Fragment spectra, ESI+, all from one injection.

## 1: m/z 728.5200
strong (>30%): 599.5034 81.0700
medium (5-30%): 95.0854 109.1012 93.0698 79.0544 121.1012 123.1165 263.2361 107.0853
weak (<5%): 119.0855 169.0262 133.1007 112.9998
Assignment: [M+NH4]+ of C40H71O8P; probably CCCCCC=CCC=CCCCCCCCC(=O)OCC(COP(=O)(O)OC)OC(=O)CCCCCCCC=CCC=CCCCCC or a near isomer. Class: Glycerophospholipids. Confidence 0.74. RT = 5.5 min.
Peak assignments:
  79.0544 C6H7+
  81.0700 C6H9+
  93.0698 C7H9+
  95.0854 C7H11+
  107.0853 C8H11+
  109.1012 C8H13+
  121.1012 C9H13+
  123.1165 C9H15+
  263.2361 C18H31O+
  599.5034 C39H67O4+
Structure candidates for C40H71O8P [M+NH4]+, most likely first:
  CCCCCC=CCC=CCCCCCCCC(=O)OCC(COP(=O)(O)OC)OC(=O)CCCCCCCC=CCC=CCCCCC 74%
  CCC=CCC=CCC=CCCCCCCCCCC(=O)OC(COC(=O)CCCCCCCC=CCCCCCC)COP(=O)(O)OC 3%
  not listed 23%

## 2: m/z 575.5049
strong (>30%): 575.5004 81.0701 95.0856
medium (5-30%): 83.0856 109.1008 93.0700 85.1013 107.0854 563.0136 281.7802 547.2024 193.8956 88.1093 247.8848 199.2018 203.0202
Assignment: C37H67O4+; most likely C37H68O5 as [M+H-H2O]+. No structure assigned. Class: Glycerolipids. This scan alone may not settle the call. Confidence 0.87. RT = 5.7 min.
Peak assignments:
  81.0701 C6H9+
  83.0856 C6H11+
  85.1013 C6H13+
  93.0700 C7H9+
  95.0856 C7H11+
  107.0854 C8H11+
  109.1008 C8H13+
  575.5004 precursor

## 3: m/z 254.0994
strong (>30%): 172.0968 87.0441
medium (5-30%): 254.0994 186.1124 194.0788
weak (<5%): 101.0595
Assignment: Tentatively 2-[acetyl(2-acetyloxyethyl)amino]ethyl acetate, CC(=O)OCCN(CCOC(C)=O)C(C)=O (C10H17NO5, [M+Na]+). Confidence 0.65. RT = 5.4 min.
Peak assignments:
  87.0441 C4H7O2+
  101.0595 C5H9O2+
  172.0968 C8H14NO3+ loss of C2H3NaO2
  186.1124 C9H16NO3+ loss of CHNaO2
  194.0788 C8H13NNaO3+ loss of C2H4O2
  254.0994 precursor
Structure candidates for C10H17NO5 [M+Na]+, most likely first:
  2-[acetyl(2-acetyloxyethyl)amino]ethyl acetate, CC(=O)OCCN(CCOC(C)=O)C(C)=O 65%
  not listed 35%

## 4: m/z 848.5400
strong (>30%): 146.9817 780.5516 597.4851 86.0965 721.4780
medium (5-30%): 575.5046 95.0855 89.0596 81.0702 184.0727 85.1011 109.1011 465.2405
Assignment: Best ion formula, uncertain: C45H80NNaO10P+. This ion alone may not settle the call. Confidence 0.84. RT = 5.5 min.
Peak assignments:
  81.0702 C6H9+
  85.1011 C6H13+
  86.0965 C5H12N+
  95.0855 C7H11+
  109.1011 C8H13+
  146.9817 C2H5NaO4P+

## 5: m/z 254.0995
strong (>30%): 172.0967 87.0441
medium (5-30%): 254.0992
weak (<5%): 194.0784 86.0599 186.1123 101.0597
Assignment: Tentatively 2-[acetyl(2-acetyloxyethyl)amino]ethyl acetate, CC(=O)OCCN(CCOC(C)=O)C(C)=O (C10H17NO5, [M+Na]+). Class: Carboxylic acids and derivatives. Confidence 0.65. RT = 5.6 min.
Peak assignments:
  87.0441 C4H7O2+
  172.0967 C8H14NO3+ loss of C2H3NaO2
  194.0784 C8H13NNaO3+ loss of C2H4O2
  254.0992 precursor
Structure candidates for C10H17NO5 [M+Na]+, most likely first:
  2-[acetyl(2-acetyloxyethyl)amino]ethyl acetate, CC(=O)OCCN(CCOC(C)=O)C(C)=O 65%
  not listed 35%

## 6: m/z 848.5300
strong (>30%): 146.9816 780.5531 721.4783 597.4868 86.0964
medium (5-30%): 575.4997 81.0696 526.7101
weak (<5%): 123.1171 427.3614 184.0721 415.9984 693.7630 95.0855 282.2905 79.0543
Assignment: Small ions: 86.0964 C5H12N+, 81.0696 C6H9+. RT = 5.7 min

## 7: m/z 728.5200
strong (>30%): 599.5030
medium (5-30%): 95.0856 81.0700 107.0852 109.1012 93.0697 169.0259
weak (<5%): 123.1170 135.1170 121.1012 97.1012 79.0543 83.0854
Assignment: [M+NH4]+ of C40H71O8P; probably CCCCCC=CCC=CCCCCCCCC(=O)OCC(COP(=O)(O)OC)OC(=O)CCCCCCCC=CCC=CCCCCC or a near isomer. Confidence 0.74. RT = 5.6 min.
Peak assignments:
  81.0700 C6H9+
  93.0697 C7H9+
  95.0856 C7H11+
  107.0852 C8H11+
  109.1012 C8H13+
  123.1170 C9H15+
  169.0259 C4H10O5P+
  599.5030 C39H67O4+
Structure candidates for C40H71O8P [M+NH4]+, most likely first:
  CCCCCC=CCC=CCCCCCCCC(=O)OCC(COP(=O)(O)OC)OC(=O)CCCCCCCC=CCC=CCCCCC 74%
  CCC=CCC=CCC=CCCCCCCCCCC(=O)OC(COC(=O)CCCCCCCC=CCCCCCC)COP(=O)(O)OC 3%
  not listed 23%

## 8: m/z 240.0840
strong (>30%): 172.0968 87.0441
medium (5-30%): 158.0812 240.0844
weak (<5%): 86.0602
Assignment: Small ions: 87.0441 C4H7O2+. Candidate ion formulas, none certain: C9H15NNaO5+ (100% of fragment height). RT = 5.4 min

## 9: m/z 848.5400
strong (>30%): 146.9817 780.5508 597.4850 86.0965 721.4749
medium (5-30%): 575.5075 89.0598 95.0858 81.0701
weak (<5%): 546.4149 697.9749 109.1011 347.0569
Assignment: Best ion formula, uncertain: C45H80NNaO10P+. This ion alone may not settle the call. Confidence 0.85. RT = 5.6 min.
Peak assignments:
  81.0701 C6H9+
  86.0965 C5H12N+
  95.0858 C7H11+
  146.9817 C2H5NaO4P+
  721.4749 C39H71NaO8P+

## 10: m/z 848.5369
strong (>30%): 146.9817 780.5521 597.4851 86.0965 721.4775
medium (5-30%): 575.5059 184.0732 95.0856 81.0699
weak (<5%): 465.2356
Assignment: Best ion formula, uncertain: C45H80NNaO10P+. This ion alone may not settle the call. Confidence 0.79. RT = 5.5 min.
Peak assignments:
  81.0699 C6H9+
  86.0965 C5H12N+
  95.0856 C7H11+
  146.9817 C2H5NaO4P+

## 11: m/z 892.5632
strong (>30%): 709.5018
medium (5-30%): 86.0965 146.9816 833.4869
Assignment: Neutral losses: C3H9N to 833.4869. Small ions: 86.0965 C5H12N+. Often a marker: 86.0965 (leucine or isoleucine immonium); isomers are possible. RT = 5.5 min

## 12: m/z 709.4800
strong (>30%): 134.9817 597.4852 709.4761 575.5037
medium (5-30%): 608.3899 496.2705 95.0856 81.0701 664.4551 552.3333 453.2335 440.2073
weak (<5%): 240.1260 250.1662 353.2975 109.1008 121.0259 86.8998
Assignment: C38H71NaO8P+; most likely C38H71O8P as [M+Na]+. No structure assigned. Confidence 0.90. RT = 5.6 min.
Peak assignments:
  81.0701 C6H9+
  95.0856 C7H11+
  109.1008 C8H13+
  134.9817 CH5NaO4P+
  709.4761 precursor
Structure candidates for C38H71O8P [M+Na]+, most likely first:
  CCCCCC=CCC=CCCCCCCCC(=O)OC(COC(=O)CCCCCCCCCCCCCCC)COP(=O)(O)OC 30%
  CCCC=CCC=CCCCCCCCC(=O)OC(COC(=O)CCCCCCCCCCCCCCCCC)COP(=O)(O)OC 5%
  CCCCCCC=CCC=CCCCCCCCC(=O)OC(COC(=O)CCCCCCCCCCCCCC)COP(=O)(O)OC 5%
  CCCCC=CCCCCCCCC(=O)OCC(COP(=O)(O)OC)OC(=O)CCCCCCCCCC=CCCCCCCCC 4%
  CCCCC=CCC=CCCCCCCCC(=O)OC(COC(=O)CCCCCCCCCCCCCCCC)COP(=O)(O)OC 3%
  not listed 53%

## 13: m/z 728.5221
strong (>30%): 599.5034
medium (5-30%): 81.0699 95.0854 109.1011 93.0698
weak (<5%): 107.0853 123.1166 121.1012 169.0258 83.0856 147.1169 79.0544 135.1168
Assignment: [M+NH4]+ of C40H71O8P; probably CCCCCC=CCC=CCCCCCCCC(=O)OCC(COP(=O)(O)OC)OC(=O)CCCCCCCC=CCC=CCCCCC or a near isomer. Confidence 0.73. RT = 5.6 min.
Peak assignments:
  81.0699 C6H9+
  93.0698 C7H9+
  95.0854 C7H11+
  107.0853 C8H11+
  109.1011 C8H13+
  123.1166 C9H15+
  599.5034 C39H67O4+
Structure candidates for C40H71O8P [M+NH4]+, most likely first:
  CCCCCC=CCC=CCCCCCCCC(=O)OCC(COP(=O)(O)OC)OC(=O)CCCCCCCC=CCC=CCCCCC 73%
  CCC=CCC=CCC=CCCCCCCCCCC(=O)OC(COC(=O)CCCCCCCC=CCCCCCC)COP(=O)(O)OC 3%
  not listed 24%

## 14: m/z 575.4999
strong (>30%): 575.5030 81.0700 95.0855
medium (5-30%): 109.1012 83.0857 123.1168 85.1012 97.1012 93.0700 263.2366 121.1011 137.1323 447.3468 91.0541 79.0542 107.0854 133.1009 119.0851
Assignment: Best ion formula, uncertain: C37H67O4+. The call may need more than this one scan. Confidence 0.65. RT = 5.5 min.
Peak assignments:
  79.0542 C6H7+
  81.0700 C6H9+
  83.0857 C6H11+
  85.1012 C6H13+
  91.0541 C7H7+
  93.0700 C7H9+
  95.0855 C7H11+
  97.1012 C7H13+
  107.0854 C8H11+
  109.1012 C8H13+
  119.0851 C9H11+
  121.1011 C9H13+
  123.1168 C9H15+
  133.1009 C10H13+
  137.1323 C10H17+
  263.2366 C18H31O+
  447.3468 C28H47O4+
  575.5030 precursor

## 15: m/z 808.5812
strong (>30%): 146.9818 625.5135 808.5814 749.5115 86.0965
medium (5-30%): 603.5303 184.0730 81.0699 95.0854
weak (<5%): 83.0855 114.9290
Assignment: C44H84NNaO8P+; most likely C44H84NO8P as [M+Na]+. No structure assigned. Class: Glycerophospholipids. Confidence 0.72. RT = 5.4 min.
Peak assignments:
  81.0699 C6H9+
  86.0965 C5H12N+
  95.0854 C7H11+
  146.9818 C2H5NaO4P+
  749.5115 C41H75NaO8P+ loss of C3H9N
  808.5814 precursor

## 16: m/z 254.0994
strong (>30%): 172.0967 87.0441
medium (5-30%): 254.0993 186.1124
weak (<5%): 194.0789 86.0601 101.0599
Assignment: Tentatively 2-[acetyl(2-acetyloxyethyl)amino]ethyl acetate, CC(=O)OCCN(CCOC(C)=O)C(C)=O (C10H17NO5, [M+Na]+). Class: Carboxylic acids and derivatives. Confidence 0.65. RT = 5.5 min.
Peak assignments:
  87.0441 C4H7O2+
  172.0967 C8H14NO3+ loss of C2H3NaO2
  186.1124 C9H16NO3+ loss of CHNaO2
  194.0789 C8H13NNaO3+ loss of C2H4O2
  254.0993 precursor
Structure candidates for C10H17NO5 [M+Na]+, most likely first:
  2-[acetyl(2-acetyloxyethyl)amino]ethyl acetate, CC(=O)OCCN(CCOC(C)=O)C(C)=O 65%
  not listed 35%

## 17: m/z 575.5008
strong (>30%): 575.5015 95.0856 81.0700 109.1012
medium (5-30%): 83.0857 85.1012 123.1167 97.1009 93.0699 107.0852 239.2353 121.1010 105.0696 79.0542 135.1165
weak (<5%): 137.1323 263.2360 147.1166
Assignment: C37H67O4+; most likely C37H68O5 as [M+H-H2O]+. No structure assigned. This scan alone may not settle the call. Confidence 0.81. RT = 5.6 min.
Peak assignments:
  79.0542 C6H7+
  81.0700 C6H9+
  83.0857 C6H11+
  85.1012 C6H13+
  93.0699 C7H9+
  95.0856 C7H11+
  97.1009 C7H13+
  105.0696 C8H9+
  107.0852 C8H11+
  109.1012 C8H13+
  121.1010 C9H13+
  123.1167 C9H15+
  135.1165 C10H15+
  137.1323 C10H17+
  147.1166 C11H15+
  239.2353 C16H31O+
  263.2360 C18H31O+
  575.5015 precursor

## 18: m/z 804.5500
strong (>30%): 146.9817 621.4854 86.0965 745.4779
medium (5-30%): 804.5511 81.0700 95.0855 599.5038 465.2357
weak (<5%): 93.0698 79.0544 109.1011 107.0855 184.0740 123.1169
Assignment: A weak lead: PC 36:4, C44H80NO8P, [M+Na]+. Confidence 0.59. RT = 5.5 min.
Peak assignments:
  81.0700 C6H9+
  86.0965 C5H12N+
  93.0698 C7H9+
  95.0855 C7H11+
  146.9817 C2H5NaO4P+
  745.4779 C41H71NaO8P+ loss of C3H9N
  804.5511 precursor

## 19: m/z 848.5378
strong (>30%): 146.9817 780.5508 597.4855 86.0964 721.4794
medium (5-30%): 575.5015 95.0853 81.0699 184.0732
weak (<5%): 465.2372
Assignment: Small ions: 95.0853 C7H11+, 86.0964 C5H12N+, 81.0699 C6H9+. RT = 5.5 min

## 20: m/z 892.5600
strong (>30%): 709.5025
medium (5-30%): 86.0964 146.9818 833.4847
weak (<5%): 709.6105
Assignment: Neutral losses: C3H9N to 833.4847. Small ions: 86.0964 C5H12N+. Often a marker: 86.0964 (leucine or isoleucine immonium); isomers are possible. RT = 5.4 min

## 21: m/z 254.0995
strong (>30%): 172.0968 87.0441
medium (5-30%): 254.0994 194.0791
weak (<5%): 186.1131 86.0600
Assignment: Tentatively 2-[acetyl(2-acetyloxyethyl)amino]ethyl acetate, CC(=O)OCCN(CCOC(C)=O)C(C)=O (C10H17NO5, [M+Na]+). Confidence 0.65. RT = 5.7 min.
Peak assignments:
  87.0441 C4H7O2+
  172.0968 C8H14NO3+ loss of C2H3NaO2
  186.1131 C9H16NO3+ loss of CHNaO2
  194.0791 C8H13NNaO3+ loss of C2H4O2
  254.0994 precursor
Structure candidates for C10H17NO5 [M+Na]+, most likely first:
  2-[acetyl(2-acetyloxyethyl)amino]ethyl acetate, CC(=O)OCCN(CCOC(C)=O)C(C)=O 65%
  not listed 35%

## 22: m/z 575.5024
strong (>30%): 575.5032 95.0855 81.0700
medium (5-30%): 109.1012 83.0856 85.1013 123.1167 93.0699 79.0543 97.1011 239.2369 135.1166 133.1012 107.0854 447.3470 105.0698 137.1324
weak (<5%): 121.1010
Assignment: Best ion formula, uncertain: C37H67O4+. The call may need more than this one scan. Confidence 0.66. RT = 5.5 min.
Peak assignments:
  79.0543 C6H7+
  81.0700 C6H9+
  83.0856 C6H11+
  85.1013 C6H13+
  93.0699 C7H9+
  95.0855 C7H11+
  97.1011 C7H13+
  105.0698 C8H9+
  107.0854 C8H11+
  109.1012 C8H13+
  121.1010 C9H13+
  123.1167 C9H15+
  133.1012 C10H13+
  135.1166 C10H15+
  137.1324 C10H17+
  239.2369 C16H31O+
  447.3470 C28H47O4+
  575.5032 precursor

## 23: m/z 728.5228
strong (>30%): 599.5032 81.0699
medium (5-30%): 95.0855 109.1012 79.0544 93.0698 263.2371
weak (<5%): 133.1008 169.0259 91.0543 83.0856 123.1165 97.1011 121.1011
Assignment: [M+NH4]+ of C40H71O8P; probably CCCCCC=CCC=CCCCCCCCC(=O)OCC(COP(=O)(O)OC)OC(=O)CCCCCCCC=CCC=CCCCCC or a near isomer. Confidence 0.74. RT = 5.8 min.
Peak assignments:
  79.0544 C6H7+
  81.0699 C6H9+
  83.0856 C6H11+
  91.0543 C7H7+
  93.0698 C7H9+
  95.0855 C7H11+
  109.1012 C8H13+
  123.1165 C9H15+
  133.1008 C10H13+
  169.0259 C4H10O5P+
  263.2371 C18H31O+
  599.5032 C39H67O4+
Structure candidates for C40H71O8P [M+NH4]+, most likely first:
  CCCCCC=CCC=CCCCCCCCC(=O)OCC(COP(=O)(O)OC)OC(=O)CCCCCCCC=CCC=CCCCCC 74%
  CCC=CCC=CCC=CCCCCCCCCCC(=O)OC(COC(=O)CCCCCCCC=CCCCCCC)COP(=O)(O)OC 3%
  not listed 23%

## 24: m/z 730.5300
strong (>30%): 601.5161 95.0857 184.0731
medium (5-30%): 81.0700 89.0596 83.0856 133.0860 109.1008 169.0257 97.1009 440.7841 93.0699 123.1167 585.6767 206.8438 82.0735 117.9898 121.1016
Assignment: Small ions: 123.1167 C9H15+, 121.1016 C9H13+, 109.1008 C8H13+, 97.1009 C7H13+, 95.0857 C7H11+, 93.0699 C7H9+, 89.0596 C4H9O2+, 83.0856 C6H11+, 81.0700 C6H9+. RT = 5.7 min

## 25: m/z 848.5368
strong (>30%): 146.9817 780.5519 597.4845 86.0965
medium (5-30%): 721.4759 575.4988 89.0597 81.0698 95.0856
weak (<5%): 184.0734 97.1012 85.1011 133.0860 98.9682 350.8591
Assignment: Best ion formula, uncertain: C45H80NNaO10P+. This ion alone may not settle the call. Confidence 0.76. RT = 5.6 min.
Peak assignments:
  81.0698 C6H9+
  86.0965 C5H12N+
  95.0856 C7H11+
  146.9817 C2H5NaO4P+

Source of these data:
Sample origin: Zea mays, Bacillus subtilis
Acquired on: Q-Exactive
Preparation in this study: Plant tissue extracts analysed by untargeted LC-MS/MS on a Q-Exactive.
Material: sprout
Time: time point T4
Study: Corn Time Laps II
